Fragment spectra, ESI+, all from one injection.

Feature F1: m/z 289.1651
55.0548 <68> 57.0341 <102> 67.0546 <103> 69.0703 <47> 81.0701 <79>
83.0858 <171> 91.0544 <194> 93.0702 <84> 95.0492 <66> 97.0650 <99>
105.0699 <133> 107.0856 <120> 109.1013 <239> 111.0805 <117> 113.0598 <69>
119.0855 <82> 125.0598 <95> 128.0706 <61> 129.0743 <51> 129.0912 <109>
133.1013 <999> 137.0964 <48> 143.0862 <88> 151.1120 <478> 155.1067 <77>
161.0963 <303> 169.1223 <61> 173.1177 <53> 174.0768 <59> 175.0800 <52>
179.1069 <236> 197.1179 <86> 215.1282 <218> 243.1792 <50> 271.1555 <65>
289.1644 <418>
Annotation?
A weak lead: MG 11:2;O2, C14H24O6, [M+H]+. RT = 170 s.
Peak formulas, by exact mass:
289.1644 C14H25O6+ (precursor)
215.1282 C11H19O4+
197.1179 C11H17O3+
179.1069 C11H15O2+
173.1177 C9H17O3+
169.1223 C10H17O2+
161.0963 C11H13O+
155.1067 C9H15O2+
151.1120 C10H15O+
143.0862 C11H11+
137.0964 C9H13O+
133.1013 C10H13+
129.0912 C7H13O2+
125.0598 C7H9O2+
119.0855 C9H11+
113.0598 C6H9O2+
111.0805 C7H11O+
109.1013 C8H13+
107.0856 C8H11+
105.0699 C8H9+
97.0650 C6H9O+
95.0492 C6H7O+
93.0702 C7H9+
91.0544 C7H7+
83.0858 C6H11+
81.0701 C6H9+
69.0703 C5H9+
67.0546 C5H7+
57.0341 C3H5O+
55.0548 C4H7+

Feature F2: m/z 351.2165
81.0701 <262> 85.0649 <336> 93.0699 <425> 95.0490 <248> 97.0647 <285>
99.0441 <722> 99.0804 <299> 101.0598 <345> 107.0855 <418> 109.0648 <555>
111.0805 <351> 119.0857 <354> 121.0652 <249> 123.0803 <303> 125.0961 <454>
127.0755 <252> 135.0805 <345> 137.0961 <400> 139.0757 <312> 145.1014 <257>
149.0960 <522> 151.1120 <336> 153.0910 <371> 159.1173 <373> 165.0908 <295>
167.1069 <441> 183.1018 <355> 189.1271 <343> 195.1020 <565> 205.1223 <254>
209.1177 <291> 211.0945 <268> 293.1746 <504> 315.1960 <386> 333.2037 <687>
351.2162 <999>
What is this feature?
Ion C20H31O5+, likely [M+H]+ of C20H30O5; structure open. RT = 178 s.
Peak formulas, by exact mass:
351.2162 C20H31O5+ (precursor)
315.1960 C20H27O3+
293.1746 C17H25O4+
209.1177 C12H17O3+
205.1223 C13H17O2+
195.1020 C11H15O3+
189.1271 C13H17O+
183.1018 C10H15O3+
167.1069 C10H15O2+
165.0908 C10H13O2+
159.1173 C12H15+
153.0910 C9H13O2+
151.1120 C10H15O+
149.0960 C10H13O+
145.1014 C11H13+
139.0757 C8H11O2+
137.0961 C9H13O+
135.0805 C9H11O+
127.0755 C7H11O2+
125.0961 C8H13O+
121.0652 C8H9O+
119.0857 C9H11+
111.0805 C7H11O+
109.0648 C7H9O+
107.0855 C8H11+
101.0598 C5H9O2+
99.0804 C6H11O+
99.0441 C5H7O2+
97.0647 C6H9O+
95.0490 C6H7O+
93.0699 C7H9+
85.0649 C5H9O+
81.0701 C6H9+

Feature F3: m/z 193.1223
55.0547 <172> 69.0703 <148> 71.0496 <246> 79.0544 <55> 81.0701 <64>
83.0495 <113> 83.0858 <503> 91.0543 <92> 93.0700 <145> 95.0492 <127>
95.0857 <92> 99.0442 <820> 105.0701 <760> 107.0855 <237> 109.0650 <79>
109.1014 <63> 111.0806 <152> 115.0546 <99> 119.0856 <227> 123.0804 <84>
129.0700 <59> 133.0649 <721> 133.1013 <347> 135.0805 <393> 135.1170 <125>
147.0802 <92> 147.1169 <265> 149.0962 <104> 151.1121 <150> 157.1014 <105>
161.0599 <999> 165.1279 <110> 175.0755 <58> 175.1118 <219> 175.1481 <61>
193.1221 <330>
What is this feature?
Composition C12H17O2+; not identified further. RT = 184 s.
Peak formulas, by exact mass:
193.1221 C12H17O2+ (precursor)
175.1118 C12H15O+
165.1279 C11H17O+
157.1014 C12H13+
151.1121 C10H15O+
149.0962 C10H13O+
147.1169 C11H15+
147.0802 C10H11O+
135.1170 C10H15+
135.0805 C9H11O+
133.1013 C10H13+
133.0649 C9H9O+
129.0700 C10H9+
119.0856 C9H11+
115.0546 C9H7+
111.0806 C7H11O+
109.1014 C8H13+
109.0650 C7H9O+
107.0855 C8H11+
105.0701 C8H9+
99.0442 C5H7O2+
95.0857 C7H11+
95.0492 C6H7O+
93.0700 C7H9+
91.0543 C7H7+
83.0858 C6H11+
83.0495 C5H7O+
81.0701 C6H9+
79.0544 C6H7+
71.0496 C4H7O+
69.0703 C5H9+
55.0547 C4H7+

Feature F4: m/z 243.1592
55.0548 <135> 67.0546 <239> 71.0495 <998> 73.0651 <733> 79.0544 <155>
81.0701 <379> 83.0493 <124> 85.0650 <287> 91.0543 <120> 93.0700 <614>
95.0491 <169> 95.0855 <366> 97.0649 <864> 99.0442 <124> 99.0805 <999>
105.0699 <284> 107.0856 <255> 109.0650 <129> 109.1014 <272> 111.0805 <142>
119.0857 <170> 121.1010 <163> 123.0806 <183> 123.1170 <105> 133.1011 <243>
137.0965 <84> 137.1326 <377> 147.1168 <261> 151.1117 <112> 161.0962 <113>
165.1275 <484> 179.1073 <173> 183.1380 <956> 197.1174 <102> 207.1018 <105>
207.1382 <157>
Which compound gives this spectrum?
Ion C13H23O4+, likely [M+H]+ of C13H22O4; structure open. RT = 177 s.
Peak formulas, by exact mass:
207.1382 C13H19O2+
197.1174 C11H17O3+
183.1380 C11H19O2+
179.1073 C11H15O2+
165.1275 C11H17O+
161.0962 C11H13O+
151.1117 C10H15O+
147.1168 C11H15+
137.1326 C10H17+
137.0965 C9H13O+
133.1011 C10H13+
123.1170 C9H15+
121.1010 C9H13+
119.0857 C9H11+
111.0805 C7H11O+
109.1014 C8H13+
109.0650 C7H9O+
107.0856 C8H11+
105.0699 C8H9+
99.0805 C6H11O+
99.0442 C5H7O2+
97.0649 C6H9O+
95.0855 C7H11+
95.0491 C6H7O+
93.0700 C7H9+
91.0543 C7H7+
85.0650 C5H9O+
83.0493 C5H7O+
81.0701 C6H9+
79.0544 C6H7+
73.0651 C4H9O+
71.0495 C4H7O+
67.0546 C5H7+
55.0548 C4H7+

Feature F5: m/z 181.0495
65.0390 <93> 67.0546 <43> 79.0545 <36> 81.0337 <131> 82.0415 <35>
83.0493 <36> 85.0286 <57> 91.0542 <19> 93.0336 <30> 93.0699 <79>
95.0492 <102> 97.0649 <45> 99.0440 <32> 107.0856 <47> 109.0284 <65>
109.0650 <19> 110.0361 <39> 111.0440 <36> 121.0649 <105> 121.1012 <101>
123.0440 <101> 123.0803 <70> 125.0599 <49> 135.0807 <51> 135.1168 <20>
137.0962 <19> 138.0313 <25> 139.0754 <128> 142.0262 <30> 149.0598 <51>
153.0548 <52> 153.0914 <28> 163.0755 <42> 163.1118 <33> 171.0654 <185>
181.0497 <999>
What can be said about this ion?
Composition C9H9O4+; not identified further. RT = 180 s.
Peak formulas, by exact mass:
181.0497 C9H9O4+ (precursor)
153.0548 C8H9O3+
142.0262 C6H6O4+•
138.0313 C7H6O3+•
125.0599 C7H9O2+
123.0440 C7H7O2+
111.0440 C6H7O2+
110.0361 C6H6O2+•
109.0650 C7H9O+
109.0284 C6H5O2+
99.0440 C5H7O2+
97.0649 C6H9O+
95.0492 C6H7O+
93.0699 C7H9+
93.0336 C6H5O+
91.0542 C7H7+
85.0286 C4H5O2+
83.0493 C5H7O+
81.0337 C5H5O+
79.0545 C6H7+
67.0546 C5H7+
65.0390 C5H5+

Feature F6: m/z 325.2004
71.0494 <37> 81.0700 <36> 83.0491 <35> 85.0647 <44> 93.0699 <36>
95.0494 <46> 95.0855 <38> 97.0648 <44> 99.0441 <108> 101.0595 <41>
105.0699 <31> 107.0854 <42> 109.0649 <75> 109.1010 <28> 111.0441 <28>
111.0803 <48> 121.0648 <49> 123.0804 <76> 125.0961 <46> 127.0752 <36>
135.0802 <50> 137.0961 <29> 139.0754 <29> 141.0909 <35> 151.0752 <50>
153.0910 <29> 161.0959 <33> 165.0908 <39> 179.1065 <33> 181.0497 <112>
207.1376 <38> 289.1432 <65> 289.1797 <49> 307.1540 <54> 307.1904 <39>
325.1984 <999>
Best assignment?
Losses from the precursor: H2O to 307.1904, 2 H2O to 289.1797. Tentative formulas, best first: C18H29O5+, score 0.81. If C18H29O5+: assigned ions: 307.1904 C18H27O4+, 289.1797 C18H25O3+, 207.1376 C13H19O2+, 181.0497 C9H9O4+, 179.1065 C11H15O2+, 165.0908 C10H13O2+, 161.0959 C11H13O+, 153.0910 C9H13O2+, 151.0752 C9H11O2+, 141.0909 C8H13O2+, 139.0754 C8H11O2+, 137.0961 C9H13O+, 135.0802 C9H11O+, 127.0752 C7H11O2+, 125.0961 C8H13O+, 121.0648 C8H9O+, 111.0803 C7H11O+, 111.0441 C6H7O2+, 109.1010 C8H13+, 109.0649 C7H9O+, 107.0854 C8H11+, 105.0699 C8H9+, 101.0595 C5H9O2+, 99.0441 C5H7O2+, 97.0648 C6H9O+, 95.0855 C7H11+, 95.0494 C6H7O+, 93.0699 C7H9+, 85.0647 C5H9O+, 83.0491 C5H7O+, 81.0700 C6H9+, 71.0494 C4H7O+. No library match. RT = 180 s

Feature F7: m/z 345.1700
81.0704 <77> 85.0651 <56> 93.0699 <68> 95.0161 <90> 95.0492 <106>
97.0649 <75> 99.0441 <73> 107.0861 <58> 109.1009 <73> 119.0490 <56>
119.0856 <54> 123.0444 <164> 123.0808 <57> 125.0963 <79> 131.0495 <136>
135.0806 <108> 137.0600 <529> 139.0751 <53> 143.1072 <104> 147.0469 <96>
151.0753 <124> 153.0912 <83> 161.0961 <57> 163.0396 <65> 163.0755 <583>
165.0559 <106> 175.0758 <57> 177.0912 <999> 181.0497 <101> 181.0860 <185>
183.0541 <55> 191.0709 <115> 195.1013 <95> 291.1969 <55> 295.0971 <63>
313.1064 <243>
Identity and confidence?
Ion C20H25O5+, likely [M+H]+ of C20H24O5; structure open. RT = 177 s.
Peak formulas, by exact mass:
195.1013 C11H15O3+
191.0709 C11H11O3+
181.0860 C10H13O3+
181.0497 C9H9O4+
177.0912 C11H13O2+
175.0758 C11H11O2+
163.0755 C10H11O2+
163.0396 C9H7O3+
161.0961 C11H13O+
153.0912 C9H13O2+
151.0753 C9H11O2+
143.1072 C8H15O2+
139.0751 C8H11O2+
137.0600 C8H9O2+
135.0806 C9H11O+
131.0495 C9H7O+
125.0963 C8H13O+
123.0444 C7H7O2+
119.0856 C9H11+
119.0490 C8H7O+
109.1009 C8H13+
107.0861 C8H11+
99.0441 C5H7O2+
97.0649 C6H9O+
95.0492 C6H7O+
93.0699 C7H9+
85.0651 C5H9O+
81.0704 C6H9+

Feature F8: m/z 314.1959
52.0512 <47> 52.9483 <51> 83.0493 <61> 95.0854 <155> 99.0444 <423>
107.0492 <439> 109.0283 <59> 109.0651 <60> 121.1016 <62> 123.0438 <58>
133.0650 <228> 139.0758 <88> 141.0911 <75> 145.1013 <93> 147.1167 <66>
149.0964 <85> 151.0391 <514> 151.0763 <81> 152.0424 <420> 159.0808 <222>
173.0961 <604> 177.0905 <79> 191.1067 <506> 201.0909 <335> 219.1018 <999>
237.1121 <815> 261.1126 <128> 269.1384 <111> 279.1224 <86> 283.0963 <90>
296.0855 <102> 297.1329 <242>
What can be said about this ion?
Losses from the precursor: C2H7N to 269.1384. Small ions: 149.0964 C10H13O+, 147.1167 C11H15+, 145.1013 C11H13+, 141.0911 C8H13O2+, 139.0758 C8H11O2+, 123.0438 C7H7O2+, 121.1016 C9H13+, 109.0651 C7H9O+, 109.0283 C6H5O2+, 107.0492 C7H7O+, 99.0444 C5H7O2+, 95.0854 C7H11+, 83.0493 C5H7O+. Tentative formulas, best first: C16H28NO5+, score 0.25. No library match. RT = 184 s

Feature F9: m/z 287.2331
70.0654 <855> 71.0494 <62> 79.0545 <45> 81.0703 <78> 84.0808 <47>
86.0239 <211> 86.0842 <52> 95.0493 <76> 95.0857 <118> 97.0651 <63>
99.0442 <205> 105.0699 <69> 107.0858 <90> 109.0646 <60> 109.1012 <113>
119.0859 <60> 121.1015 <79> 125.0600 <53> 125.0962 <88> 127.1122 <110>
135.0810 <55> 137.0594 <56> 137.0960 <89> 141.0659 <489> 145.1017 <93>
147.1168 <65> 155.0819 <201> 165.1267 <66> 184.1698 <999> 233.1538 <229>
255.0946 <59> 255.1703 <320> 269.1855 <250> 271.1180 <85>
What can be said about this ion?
Tentative composition C15H31N2O3+. RT = 186 s.
Peak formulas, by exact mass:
184.1698 C11H22NO+
155.0819 C7H11N2O2+
147.1168 C11H15+
145.1017 C11H13+
141.0659 C6H9N2O2+
137.0960 C9H13O+
137.0594 C8H9O2+
135.0810 C9H11O+
127.1122 C8H15O+
125.0962 C8H13O+
125.0600 C7H9O2+
121.1015 C9H13+
119.0859 C9H11+
109.1012 C8H13+
109.0646 C7H9O+
107.0858 C8H11+
105.0699 C8H9+
99.0442 C5H7O2+
97.0651 C6H9O+
95.0857 C7H11+
95.0493 C6H7O+
86.0239 C3H4NO2+
84.0808 C5H10N+
81.0703 C6H9+
79.0545 C6H7+
71.0494 C4H7O+
70.0654 C4H8N+
Candidates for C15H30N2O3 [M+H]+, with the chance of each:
carboxymethyl-dimethyl-[3-(octanoylamino)propyl]azanium, CCCCCCCC(=O)NCCC[N+](C)(C)CC(=O)[O-] 13%
not listed 87%

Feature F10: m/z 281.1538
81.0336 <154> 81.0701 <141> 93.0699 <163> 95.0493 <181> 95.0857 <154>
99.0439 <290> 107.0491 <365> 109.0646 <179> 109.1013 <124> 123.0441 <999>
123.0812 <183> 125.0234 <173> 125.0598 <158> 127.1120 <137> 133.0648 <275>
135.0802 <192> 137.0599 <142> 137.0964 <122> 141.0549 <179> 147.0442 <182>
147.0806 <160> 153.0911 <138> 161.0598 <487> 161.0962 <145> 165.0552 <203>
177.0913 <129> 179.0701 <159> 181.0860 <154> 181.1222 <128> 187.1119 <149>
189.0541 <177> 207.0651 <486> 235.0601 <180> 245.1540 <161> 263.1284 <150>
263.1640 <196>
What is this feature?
Tentative composition C19H21O2+. RT = 183 s.
Peak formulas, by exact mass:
187.1119 C13H15O+
181.1222 C11H17O2+
177.0913 C11H13O2+
161.0962 C11H13O+
161.0598 C10H9O2+
153.0911 C9H13O2+
147.0806 C10H11O+
147.0442 C9H7O2+
137.0964 C9H13O+
137.0599 C8H9O2+
135.0802 C9H11O+
133.0648 C9H9O+
127.1120 C8H15O+
125.0598 C7H9O2+
123.0441 C7H7O2+
109.1013 C8H13+
109.0646 C7H9O+
107.0491 C7H7O+
99.0439 C5H7O2+
95.0857 C7H11+
95.0493 C6H7O+
93.0699 C7H9+
81.0701 C6H9+
81.0336 C5H5O+

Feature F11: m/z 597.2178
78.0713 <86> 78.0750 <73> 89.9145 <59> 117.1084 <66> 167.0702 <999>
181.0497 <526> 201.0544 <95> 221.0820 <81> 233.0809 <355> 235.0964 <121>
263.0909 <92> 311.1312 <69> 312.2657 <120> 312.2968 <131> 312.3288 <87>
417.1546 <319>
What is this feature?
[M+H]+ of C28H36O14; a weak lead is COc1cc(C(=O)C2COC(c3cc(OC)c(OC4OC(CO)C(O)C(O)C4O)c(OC)c3)C2CO)cc(OC)c1O or something close to it. Class: Lignan glycosides. RT = 170 s.
Peak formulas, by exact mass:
417.1546 C22H25O8+
263.0909 C14H15O5+
235.0964 C13H15O4+
233.0809 C13H13O4+
221.0820 C12H13O4+
201.0544 C12H9O3+
181.0497 C9H9O4+
167.0702 C9H11O3+

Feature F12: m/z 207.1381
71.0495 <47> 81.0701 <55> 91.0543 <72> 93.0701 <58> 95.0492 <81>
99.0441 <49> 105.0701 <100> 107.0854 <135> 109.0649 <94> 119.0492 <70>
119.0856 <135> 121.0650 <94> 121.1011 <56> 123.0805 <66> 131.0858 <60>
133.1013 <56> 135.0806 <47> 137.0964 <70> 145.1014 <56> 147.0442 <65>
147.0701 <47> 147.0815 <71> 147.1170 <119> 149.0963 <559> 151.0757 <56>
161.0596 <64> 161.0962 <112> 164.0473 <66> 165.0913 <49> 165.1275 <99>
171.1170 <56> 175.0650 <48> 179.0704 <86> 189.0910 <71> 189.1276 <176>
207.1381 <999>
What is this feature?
Ion C13H19O2+, likely [M+H]+ of C13H18O2; structure open. RT = 174 s.
Peak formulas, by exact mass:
207.1381 C13H19O2+ (precursor)
189.1276 C13H17O+
171.1170 C13H15+
165.1275 C11H17O+
165.0913 C10H13O2+
161.0962 C11H13O+
151.0757 C9H11O2+
149.0963 C10H13O+
147.1170 C11H15+
147.0815 C10H11O+
145.1014 C11H13+
137.0964 C9H13O+
135.0806 C9H11O+
133.1013 C10H13+
131.0858 C10H11+
121.1011 C9H13+
121.0650 C8H9O+
119.0856 C9H11+
119.0492 C8H7O+
109.0649 C7H9O+
107.0854 C8H11+
105.0701 C8H9+
99.0441 C5H7O2+
95.0492 C6H7O+
93.0701 C7H9+
91.0543 C7H7+
81.0701 C6H9+
71.0495 C4H7O+
Candidates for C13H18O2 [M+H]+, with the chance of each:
4-Oxo-b-ionone, CC(=O)C=CC1=C(C)C(=O)CCC1(C)C 7%
CC1=CCC2(O1)C(C)=CC(=O)CC2(C)C 6%
3,5,5-trimethyl-4-[(E)-3-oxobut-1-enyl]cyclohex-3-en-1-one, CC(=O)C=CC1=C(C)CC(=O)CC1(C)C 5%
not listed 82%

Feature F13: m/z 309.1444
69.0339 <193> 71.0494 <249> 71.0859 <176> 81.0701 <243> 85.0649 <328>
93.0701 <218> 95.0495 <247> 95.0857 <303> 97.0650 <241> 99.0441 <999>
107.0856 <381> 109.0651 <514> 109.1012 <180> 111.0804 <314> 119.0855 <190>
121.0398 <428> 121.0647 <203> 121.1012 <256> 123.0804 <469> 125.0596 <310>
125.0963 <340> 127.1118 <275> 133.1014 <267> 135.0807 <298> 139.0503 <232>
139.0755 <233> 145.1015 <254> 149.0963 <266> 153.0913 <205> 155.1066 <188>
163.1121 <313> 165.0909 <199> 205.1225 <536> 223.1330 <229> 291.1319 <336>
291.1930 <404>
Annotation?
Ion C15H21N2O5+, likely [M+H]+ of C15H20N2O5; structure open. A better scan would help confirm this. RT = 174 s.
Peak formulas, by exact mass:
223.1330 C13H19O3+
205.1225 C13H17O2+
165.0909 C10H13O2+
163.1121 C11H15O+
155.1066 C9H15O2+
153.0913 C9H13O2+
149.0963 C10H13O+
145.1015 C11H13+
139.0755 C8H11O2+
139.0503 C6H7N2O2+
135.0807 C9H11O+
133.1014 C10H13+
127.1118 C8H15O+
125.0963 C8H13O+
125.0596 C7H9O2+
121.1012 C9H13+
121.0647 C8H9O+
121.0398 C6H5N2O+
119.0855 C9H11+
111.0804 C7H11O+
109.1012 C8H13+
109.0651 C7H9O+
107.0856 C8H11+
99.0441 C5H7O2+
97.0650 C6H9O+
95.0857 C7H11+
95.0495 C6H7O+
93.0701 C7H9+
85.0649 C5H9O+
81.0701 C6H9+
71.0859 C5H11+
71.0494 C4H7O+
69.0339 C4H5O+

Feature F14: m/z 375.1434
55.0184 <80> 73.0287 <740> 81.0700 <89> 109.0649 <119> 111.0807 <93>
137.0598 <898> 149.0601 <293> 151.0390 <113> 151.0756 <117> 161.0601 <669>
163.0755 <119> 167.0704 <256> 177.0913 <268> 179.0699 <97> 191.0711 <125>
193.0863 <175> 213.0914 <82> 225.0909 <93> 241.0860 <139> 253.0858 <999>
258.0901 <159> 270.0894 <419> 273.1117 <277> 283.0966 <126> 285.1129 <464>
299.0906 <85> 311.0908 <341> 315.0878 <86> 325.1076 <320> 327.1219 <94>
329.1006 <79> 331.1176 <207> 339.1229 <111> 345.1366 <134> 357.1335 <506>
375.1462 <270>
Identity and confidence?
[M+H]+ of C20H22O7; a weak lead is COc1cc(C2Oc3c(OC)cc(C(=O)CCO)cc3C2CO)ccc1O or something close to it. RT = 183 s.
Peak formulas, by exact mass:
375.1462 C20H23O7+ (precursor)
357.1335 C20H21O6+
339.1229 C20H19O5+
331.1176 C18H19O6+
325.1076 C19H17O5+
311.0908 C18H15O5+
285.1129 C17H17O4+
283.0966 C17H15O4+
273.1117 C16H17O4+
270.0894 C16H14O4+•
253.0858 C16H13O3+
241.0860 C15H13O3+
225.0909 C15H13O2+
213.0914 C14H13O2+
193.0863 C11H13O3+
191.0711 C11H11O3+
179.0699 C10H11O3+
177.0913 C11H13O2+
167.0704 C9H11O3+
163.0755 C10H11O2+
161.0601 C10H9O2+
151.0756 C9H11O2+
151.0390 C8H7O3+
149.0601 C9H9O2+
137.0598 C8H9O2+
111.0807 C7H11O+
109.0649 C7H9O+
81.0700 C6H9+
73.0287 C3H5O2+
55.0184 C3H3O+
Candidates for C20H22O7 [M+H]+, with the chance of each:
COc1cc(C2Oc3c(OC)cc(C(=O)CCO)cc3C2CO)ccc1O 36%
not listed 64%

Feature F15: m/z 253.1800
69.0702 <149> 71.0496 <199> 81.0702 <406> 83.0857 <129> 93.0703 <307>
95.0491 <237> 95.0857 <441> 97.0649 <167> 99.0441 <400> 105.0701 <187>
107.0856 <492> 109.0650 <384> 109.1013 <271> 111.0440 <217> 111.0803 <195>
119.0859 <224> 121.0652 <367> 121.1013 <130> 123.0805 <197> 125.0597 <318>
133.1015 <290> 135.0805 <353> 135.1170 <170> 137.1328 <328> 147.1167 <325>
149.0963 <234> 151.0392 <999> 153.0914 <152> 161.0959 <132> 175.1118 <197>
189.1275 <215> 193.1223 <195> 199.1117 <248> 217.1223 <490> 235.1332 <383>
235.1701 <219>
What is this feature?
Ion C15H25O3+, likely [M+H]+ of C15H24O3; structure open. RT = 188 s.
Peak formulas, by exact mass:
235.1701 C15H23O2+
193.1223 C12H17O2+
189.1275 C13H17O+
175.1118 C12H15O+
153.0914 C9H13O2+
149.0963 C10H13O+
147.1167 C11H15+
137.1328 C10H17+
135.1170 C10H15+
135.0805 C9H11O+
133.1015 C10H13+
125.0597 C7H9O2+
121.1013 C9H13+
121.0652 C8H9O+
119.0859 C9H11+
111.0803 C7H11O+
111.0440 C6H7O2+
109.1013 C8H13+
109.0650 C7H9O+
107.0856 C8H11+
105.0701 C8H9+
99.0441 C5H7O2+
97.0649 C6H9O+
95.0857 C7H11+
95.0491 C6H7O+
93.0703 C7H9+
83.0857 C6H11+
81.0702 C6H9+
71.0496 C4H7O+
69.0702 C5H9+

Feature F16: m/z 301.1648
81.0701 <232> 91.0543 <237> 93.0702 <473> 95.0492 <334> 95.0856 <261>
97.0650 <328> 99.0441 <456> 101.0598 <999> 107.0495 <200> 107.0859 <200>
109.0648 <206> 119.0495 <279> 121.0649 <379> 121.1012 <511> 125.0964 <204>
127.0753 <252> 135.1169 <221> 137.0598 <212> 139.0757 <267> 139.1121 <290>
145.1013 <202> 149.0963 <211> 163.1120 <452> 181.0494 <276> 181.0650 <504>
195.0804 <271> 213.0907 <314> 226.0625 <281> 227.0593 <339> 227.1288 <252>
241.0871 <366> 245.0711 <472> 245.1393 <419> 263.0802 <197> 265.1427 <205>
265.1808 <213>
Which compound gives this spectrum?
Tentative composition C15H25O6+. RT = 173 s.
Peak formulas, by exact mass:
245.1393 C12H21O5+
227.1288 C12H19O4+
213.0907 C14H13O2+
163.1120 C11H15O+
149.0963 C10H13O+
145.1013 C11H13+
139.1121 C9H15O+
139.0757 C8H11O2+
137.0598 C8H9O2+
135.1169 C10H15+
127.0753 C7H11O2+
125.0964 C8H13O+
121.1012 C9H13+
121.0649 C8H9O+
119.0495 C8H7O+
109.0648 C7H9O+
107.0859 C8H11+
107.0495 C7H7O+
101.0598 C5H9O2+
99.0441 C5H7O2+
97.0650 C6H9O+
95.0856 C7H11+
95.0492 C6H7O+
93.0702 C7H9+
91.0543 C7H7+
81.0701 C6H9+
Candidates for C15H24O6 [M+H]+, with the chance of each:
CC=COC1C(C2COC(C)(C)O2)OC2OC(C)(C)OC21 15%
C=CCOC1C(C2COC(C)(C)O2)OC2OC(C)(C)OC21 12%
C=CCOC1OC(C2COC(C)(C)O2)C2OC(C)(C)OC12 3%
not listed 70%

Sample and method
Organism or sample type: Homo sapiens
Acquired on: Q Exactive
Material: skin swab
Dataset: Pharm vs Control Skin study
